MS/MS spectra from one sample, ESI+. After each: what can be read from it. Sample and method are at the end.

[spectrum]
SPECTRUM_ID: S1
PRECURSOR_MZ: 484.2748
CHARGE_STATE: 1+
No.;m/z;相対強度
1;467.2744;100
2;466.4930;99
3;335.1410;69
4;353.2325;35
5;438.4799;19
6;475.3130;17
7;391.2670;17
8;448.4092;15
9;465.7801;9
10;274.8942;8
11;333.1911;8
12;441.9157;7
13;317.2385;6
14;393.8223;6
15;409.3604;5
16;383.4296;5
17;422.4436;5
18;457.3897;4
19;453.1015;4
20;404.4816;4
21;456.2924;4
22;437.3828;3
Tentative composition C21H42NO11+. Observed at 2574 s. Energy setting: 35.

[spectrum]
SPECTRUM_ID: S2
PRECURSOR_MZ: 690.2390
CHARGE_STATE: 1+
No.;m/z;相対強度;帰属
1;270.0936;100;
2;420.1769;64;C22H28O8+•
3;540.2070;35;C25H34NO12+
4;558.1463;35;C23H28NO15+
5;288.1952;25;C18H26NO2+
6;402.2542;16;C28H34O2+•
7;384.1888;15;C30H24+•
8;271.1702;10;C18H23O2+
9;457.1276;6;
10;252.1645;5;
11;246.1955;4;
12;672.4205;4;
13;379.2507;4;
14;475.1216;3;
15;313.1884;3;
16;522.2852;2;
C33H40NO15+; most likely C33H39NO15 as [M+H]+. No structure assigned. This scan alone may not settle the call. Observed at 2575 s. Energy setting: 35.

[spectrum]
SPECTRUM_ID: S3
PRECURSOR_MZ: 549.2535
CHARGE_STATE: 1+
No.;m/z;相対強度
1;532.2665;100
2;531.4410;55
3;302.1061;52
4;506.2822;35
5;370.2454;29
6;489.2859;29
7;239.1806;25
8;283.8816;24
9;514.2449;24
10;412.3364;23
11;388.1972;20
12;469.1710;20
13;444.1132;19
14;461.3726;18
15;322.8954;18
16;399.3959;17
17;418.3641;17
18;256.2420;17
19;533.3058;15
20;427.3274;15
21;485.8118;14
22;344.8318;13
Composition C25H41O13+; not identified further. This scan alone may not settle the call. Some main peaks are unassigned, so the spectrum may be mixed. Observed at 2575 s. Energy setting: 35.

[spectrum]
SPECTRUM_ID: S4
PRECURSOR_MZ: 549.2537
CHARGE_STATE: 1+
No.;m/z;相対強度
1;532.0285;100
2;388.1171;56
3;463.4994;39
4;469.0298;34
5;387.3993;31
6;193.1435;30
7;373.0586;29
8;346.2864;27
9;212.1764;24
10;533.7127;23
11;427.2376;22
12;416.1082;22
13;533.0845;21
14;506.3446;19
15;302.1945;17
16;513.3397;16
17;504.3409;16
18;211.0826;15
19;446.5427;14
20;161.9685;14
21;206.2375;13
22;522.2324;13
Composition C25H41O13+; not identified further. This scan alone may not settle the call. Some main peaks are unassigned, so the spectrum may be mixed. Observed at 2576 s. Energy setting: 35.

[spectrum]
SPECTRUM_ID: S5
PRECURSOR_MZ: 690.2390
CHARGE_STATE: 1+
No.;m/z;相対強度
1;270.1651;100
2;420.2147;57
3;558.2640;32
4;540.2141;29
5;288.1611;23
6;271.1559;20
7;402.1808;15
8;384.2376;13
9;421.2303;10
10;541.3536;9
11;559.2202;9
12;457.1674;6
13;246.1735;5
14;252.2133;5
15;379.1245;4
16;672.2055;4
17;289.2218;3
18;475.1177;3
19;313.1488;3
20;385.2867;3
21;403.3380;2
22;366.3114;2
Formula candidates: C25H46N3O15P2+ 0.23. Observed at 2577 s. Energy setting: 35.

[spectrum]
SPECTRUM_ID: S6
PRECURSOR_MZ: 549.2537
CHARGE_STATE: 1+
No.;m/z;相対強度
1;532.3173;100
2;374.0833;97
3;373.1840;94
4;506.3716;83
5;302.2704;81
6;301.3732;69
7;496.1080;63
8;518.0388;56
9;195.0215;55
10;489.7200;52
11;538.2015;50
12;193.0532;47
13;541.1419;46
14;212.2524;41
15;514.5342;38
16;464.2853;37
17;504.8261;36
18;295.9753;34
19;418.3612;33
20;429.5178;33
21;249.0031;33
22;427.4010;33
Composition C25H41O13+; not identified further. This scan alone may not settle the call. Some main peaks are unassigned, so the spectrum may be mixed. Observed at 2578 s. Energy setting: 35.

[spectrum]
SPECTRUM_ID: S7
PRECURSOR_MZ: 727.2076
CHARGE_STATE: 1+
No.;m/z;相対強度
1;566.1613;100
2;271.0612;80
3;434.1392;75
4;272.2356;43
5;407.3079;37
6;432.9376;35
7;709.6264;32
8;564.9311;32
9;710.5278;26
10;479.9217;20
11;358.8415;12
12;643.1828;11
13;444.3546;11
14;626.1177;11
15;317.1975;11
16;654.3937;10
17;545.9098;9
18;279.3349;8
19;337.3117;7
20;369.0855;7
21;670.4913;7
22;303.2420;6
Tentative composition C32H39O19+. Observed at 2581 s. Energy setting: 35.

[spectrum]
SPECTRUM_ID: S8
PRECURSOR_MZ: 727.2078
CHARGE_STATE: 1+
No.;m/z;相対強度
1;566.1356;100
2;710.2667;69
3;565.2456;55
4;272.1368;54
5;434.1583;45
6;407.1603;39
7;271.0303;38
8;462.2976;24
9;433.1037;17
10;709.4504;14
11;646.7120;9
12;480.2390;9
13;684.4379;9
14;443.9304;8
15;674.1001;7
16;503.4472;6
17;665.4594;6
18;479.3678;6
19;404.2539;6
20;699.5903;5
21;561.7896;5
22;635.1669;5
Tentative composition C32H39O19+. This scan alone may not settle the call. Some main peaks are unassigned, so the spectrum may be mixed. Observed at 2582 s. Energy setting: 35.

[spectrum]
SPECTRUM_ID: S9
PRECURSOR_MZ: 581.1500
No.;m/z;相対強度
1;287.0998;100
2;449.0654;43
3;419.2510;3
Composition C26H29O15+; not identified further. This scan alone may not settle the call. Observed at 2585 s. Energy setting: 35.

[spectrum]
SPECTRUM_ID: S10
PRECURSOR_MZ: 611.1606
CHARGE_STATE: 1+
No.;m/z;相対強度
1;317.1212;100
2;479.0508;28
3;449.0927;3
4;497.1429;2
Composition C27H31O16+; not identified further. This scan alone may not settle the call. Observed at 2589 s. Energy setting: 35.

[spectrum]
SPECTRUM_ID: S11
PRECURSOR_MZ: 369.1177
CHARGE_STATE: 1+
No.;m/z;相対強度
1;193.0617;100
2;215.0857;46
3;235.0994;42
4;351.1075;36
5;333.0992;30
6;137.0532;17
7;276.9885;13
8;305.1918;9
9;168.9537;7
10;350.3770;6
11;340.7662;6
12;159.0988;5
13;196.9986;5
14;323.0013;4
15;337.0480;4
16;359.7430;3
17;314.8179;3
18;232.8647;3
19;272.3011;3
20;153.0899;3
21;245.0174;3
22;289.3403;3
Neutral losses: H2O to 351.1075. Observed at 2597 s. Energy setting: 35.

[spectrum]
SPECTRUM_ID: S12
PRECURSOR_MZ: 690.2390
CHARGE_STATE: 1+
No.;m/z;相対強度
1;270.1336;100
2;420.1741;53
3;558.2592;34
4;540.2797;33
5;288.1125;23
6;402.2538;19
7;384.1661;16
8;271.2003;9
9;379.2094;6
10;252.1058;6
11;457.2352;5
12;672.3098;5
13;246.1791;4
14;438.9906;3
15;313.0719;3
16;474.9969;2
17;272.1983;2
Composition C33H40NO15+; not identified further. This scan alone may not settle the call. Observed at 2598 s. Energy setting: 35.

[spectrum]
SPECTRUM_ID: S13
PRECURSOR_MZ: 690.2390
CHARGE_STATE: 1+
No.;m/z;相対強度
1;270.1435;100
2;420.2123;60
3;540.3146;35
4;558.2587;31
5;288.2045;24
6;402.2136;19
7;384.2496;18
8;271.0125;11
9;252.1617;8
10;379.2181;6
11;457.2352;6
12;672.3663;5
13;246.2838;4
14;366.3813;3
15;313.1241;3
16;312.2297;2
Composition C33H40NO15+; not identified further. This scan alone may not settle the call. Observed at 2601 s. Energy setting: 35.

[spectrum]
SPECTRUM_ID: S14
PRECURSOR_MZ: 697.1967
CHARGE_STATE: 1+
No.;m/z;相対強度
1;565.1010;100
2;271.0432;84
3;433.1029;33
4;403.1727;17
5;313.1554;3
Composition C31H37O18+; not identified further. This scan alone may not settle the call. Observed at 2619 s. Energy setting: 35.

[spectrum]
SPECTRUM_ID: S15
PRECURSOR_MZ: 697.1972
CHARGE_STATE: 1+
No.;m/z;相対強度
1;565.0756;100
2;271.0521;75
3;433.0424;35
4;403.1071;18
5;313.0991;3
Composition C31H37O18+; not identified further. This scan alone may not settle the call. Observed at 2620 s. Energy setting: 35.

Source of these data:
Listed for the study as a whole: Petroselinum crispum, blank sample
Mass spectrometer: LTQ-FT (Thermo Fisher Scientific)
Sample metadata: cultivar: Paramount; tissue: shoot; treatment: greenhouse grown, 34S labeled; organism: Petroselinum crispum
Dataset: LC-MS analysis of parsley
